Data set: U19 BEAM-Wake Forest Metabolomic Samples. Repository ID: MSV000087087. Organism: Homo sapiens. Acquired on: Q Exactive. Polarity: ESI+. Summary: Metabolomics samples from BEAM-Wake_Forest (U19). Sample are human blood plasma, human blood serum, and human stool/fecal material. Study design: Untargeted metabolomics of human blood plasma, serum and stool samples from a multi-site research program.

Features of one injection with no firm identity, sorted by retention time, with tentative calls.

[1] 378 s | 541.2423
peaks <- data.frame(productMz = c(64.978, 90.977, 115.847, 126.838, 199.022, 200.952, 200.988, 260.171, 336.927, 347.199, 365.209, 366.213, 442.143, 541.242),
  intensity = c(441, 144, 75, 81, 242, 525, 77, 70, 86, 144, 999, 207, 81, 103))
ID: Tentative composition C28H38NaO9+. Another ion of the same compound would help confirm this. Confidence 0.69.
Fragment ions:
  541.242 C28H38NaO9+ precursor
  365.209 C22H30NaO3+ loss of C6H8O6
  347.199 C22H28NaO2+ loss of C6H10O7
  199.022 C6H8NaO6+

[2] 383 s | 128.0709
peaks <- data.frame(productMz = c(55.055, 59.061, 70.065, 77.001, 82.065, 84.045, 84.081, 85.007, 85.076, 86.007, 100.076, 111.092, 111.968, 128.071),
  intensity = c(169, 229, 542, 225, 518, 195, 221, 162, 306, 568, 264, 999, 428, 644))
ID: Tentative composition C6H10NO2+.

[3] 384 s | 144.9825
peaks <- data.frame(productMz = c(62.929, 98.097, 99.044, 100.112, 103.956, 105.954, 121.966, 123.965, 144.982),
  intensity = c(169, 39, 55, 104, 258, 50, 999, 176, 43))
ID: Likely inorganic or metal-containing ion. Confidence 0.80.
